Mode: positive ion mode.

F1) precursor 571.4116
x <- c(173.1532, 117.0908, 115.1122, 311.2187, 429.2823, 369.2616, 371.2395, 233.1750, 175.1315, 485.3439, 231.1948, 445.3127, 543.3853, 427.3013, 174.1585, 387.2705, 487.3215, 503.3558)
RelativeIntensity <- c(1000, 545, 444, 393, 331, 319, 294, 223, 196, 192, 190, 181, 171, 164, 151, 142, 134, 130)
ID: By mass alone: 115.1122 C7H15O+. RT 499 s.

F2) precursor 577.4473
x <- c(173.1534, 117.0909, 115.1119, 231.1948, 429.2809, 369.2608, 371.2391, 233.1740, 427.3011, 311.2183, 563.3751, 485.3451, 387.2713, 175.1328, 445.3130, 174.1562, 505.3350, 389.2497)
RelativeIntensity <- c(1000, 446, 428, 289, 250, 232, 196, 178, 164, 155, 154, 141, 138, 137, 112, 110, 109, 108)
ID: Tentative composition C35H61O6+. This scan alone may not settle the call. RT 502 s.
Fragment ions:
- 115.1119 C7H15O+
- 117.0909 C6H13O2+
- 231.1948 C13H27O3+
- 233.1740 C12H25O4+

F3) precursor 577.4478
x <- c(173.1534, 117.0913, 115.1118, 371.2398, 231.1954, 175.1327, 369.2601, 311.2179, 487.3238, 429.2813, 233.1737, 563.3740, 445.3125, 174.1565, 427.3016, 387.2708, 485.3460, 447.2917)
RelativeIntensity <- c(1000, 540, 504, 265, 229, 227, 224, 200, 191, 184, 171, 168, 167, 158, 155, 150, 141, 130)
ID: Tentative composition C35H61O6+. This scan alone may not settle the call. RT 503 s.
Fragment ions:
- 115.1118 C7H15O+
- 117.0913 C6H13O2+
- 231.1954 C13H27O3+
- 233.1737 C12H25O4+

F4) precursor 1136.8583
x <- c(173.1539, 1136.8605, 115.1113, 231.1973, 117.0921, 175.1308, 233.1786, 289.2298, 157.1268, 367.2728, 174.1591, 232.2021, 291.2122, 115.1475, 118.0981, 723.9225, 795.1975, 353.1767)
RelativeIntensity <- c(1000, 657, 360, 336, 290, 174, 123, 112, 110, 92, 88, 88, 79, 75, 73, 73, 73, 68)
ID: By mass alone: 115.1475 C8H19+. RT 506 s.

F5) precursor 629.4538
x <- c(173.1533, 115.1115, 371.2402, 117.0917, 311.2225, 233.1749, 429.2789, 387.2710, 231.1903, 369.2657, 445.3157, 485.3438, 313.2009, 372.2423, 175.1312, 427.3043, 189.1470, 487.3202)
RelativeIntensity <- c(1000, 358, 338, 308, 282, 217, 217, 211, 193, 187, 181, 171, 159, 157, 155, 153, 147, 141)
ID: By mass alone: 117.0917 C6H13O2+. RT 516 s.

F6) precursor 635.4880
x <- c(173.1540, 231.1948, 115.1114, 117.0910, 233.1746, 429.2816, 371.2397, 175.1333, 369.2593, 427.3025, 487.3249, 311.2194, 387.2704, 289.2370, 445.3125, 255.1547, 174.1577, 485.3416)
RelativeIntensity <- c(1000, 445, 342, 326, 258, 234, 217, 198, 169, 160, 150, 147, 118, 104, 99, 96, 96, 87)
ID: Tentative composition C38H67O7+. This scan alone may not settle the call. RT 517 s.
Fragment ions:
- 115.1114 C7H15O+
- 117.0910 C6H13O2+
- 231.1948 C13H27O3+
- 233.1746 C12H25O4+
- 289.2370 C16H33O4+

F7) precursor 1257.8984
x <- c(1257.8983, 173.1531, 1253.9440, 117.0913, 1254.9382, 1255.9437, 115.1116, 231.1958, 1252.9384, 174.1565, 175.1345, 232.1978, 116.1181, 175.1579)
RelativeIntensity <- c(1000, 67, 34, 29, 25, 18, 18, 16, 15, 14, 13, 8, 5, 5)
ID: By mass alone: 117.0913 C6H13O2+, 116.1181 C5H14N3+. RT 522 s.

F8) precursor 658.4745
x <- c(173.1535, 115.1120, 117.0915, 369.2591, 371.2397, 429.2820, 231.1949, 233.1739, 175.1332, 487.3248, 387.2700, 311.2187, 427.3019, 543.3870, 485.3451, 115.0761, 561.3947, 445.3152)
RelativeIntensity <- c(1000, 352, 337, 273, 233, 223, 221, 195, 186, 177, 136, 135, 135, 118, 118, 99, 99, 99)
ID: By mass alone: 117.0915 C6H13O2+, 115.1120 C7H15O+, 115.0761 C6H11O2+. RT 526 s.

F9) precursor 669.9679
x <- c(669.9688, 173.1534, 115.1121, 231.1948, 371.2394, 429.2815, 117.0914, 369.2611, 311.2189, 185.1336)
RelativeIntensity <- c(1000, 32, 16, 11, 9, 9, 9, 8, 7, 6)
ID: By mass alone: 117.0914 C6H13O2+, 115.1121 C7H15O+. RT 529 s.

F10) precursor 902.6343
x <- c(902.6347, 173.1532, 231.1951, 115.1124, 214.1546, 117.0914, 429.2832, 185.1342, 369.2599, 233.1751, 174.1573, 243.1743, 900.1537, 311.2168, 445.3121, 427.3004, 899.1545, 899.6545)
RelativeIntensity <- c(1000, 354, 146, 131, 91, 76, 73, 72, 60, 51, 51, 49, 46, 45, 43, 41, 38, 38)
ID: By mass alone: 117.0914 C6H13O2+, 115.1124 C7H15O+. RT 534 s.

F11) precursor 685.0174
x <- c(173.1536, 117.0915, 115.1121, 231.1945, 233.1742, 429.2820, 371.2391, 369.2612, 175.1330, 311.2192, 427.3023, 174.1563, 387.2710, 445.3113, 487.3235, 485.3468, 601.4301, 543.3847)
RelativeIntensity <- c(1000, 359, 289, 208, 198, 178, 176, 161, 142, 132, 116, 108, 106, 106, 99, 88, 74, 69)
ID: By mass alone: 117.0915 C6H13O2+, 115.1121 C7H15O+. RT 537 s.

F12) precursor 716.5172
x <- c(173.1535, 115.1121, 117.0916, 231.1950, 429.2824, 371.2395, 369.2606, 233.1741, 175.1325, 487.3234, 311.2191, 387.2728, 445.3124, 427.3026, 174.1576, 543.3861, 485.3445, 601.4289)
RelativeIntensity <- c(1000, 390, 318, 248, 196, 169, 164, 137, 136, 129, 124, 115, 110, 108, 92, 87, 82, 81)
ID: By mass alone: 117.0916 C6H13O2+, 115.1121 C7H15O+. RT 549 s.

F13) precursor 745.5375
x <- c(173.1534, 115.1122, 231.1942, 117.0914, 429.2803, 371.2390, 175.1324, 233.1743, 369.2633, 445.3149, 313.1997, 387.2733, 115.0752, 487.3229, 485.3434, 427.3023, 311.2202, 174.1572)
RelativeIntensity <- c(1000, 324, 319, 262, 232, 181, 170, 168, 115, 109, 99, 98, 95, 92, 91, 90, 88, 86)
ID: By mass alone: 117.0914 C6H13O2+, 115.1122 C7H15O+. Tentative formulas, best first: C48H73O6+ 0.09. RT 556 s.

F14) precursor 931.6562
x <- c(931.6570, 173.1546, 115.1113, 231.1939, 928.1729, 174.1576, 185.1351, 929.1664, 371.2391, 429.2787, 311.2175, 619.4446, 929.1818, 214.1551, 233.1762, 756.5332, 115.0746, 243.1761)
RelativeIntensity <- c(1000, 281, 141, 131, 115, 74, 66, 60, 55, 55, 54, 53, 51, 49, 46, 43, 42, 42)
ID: Not annotated. RT 562 s.

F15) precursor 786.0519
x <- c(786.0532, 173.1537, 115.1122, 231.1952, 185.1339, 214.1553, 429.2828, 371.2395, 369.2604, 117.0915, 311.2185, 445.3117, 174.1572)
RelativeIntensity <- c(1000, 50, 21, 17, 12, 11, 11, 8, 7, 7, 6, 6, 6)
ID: By mass alone: 117.0915 C6H13O2+, 115.1122 C7H15O+. RT 567 s.

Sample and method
Source: Homo sapiens
MS platform: maXis
Extract: methanol 100%
Treatment: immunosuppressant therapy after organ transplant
Clinical group: transplant recipients, chronic illness
Material: axilla skin swab
Method: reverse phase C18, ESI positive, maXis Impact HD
Time: clinic visit
Side: Left
Study: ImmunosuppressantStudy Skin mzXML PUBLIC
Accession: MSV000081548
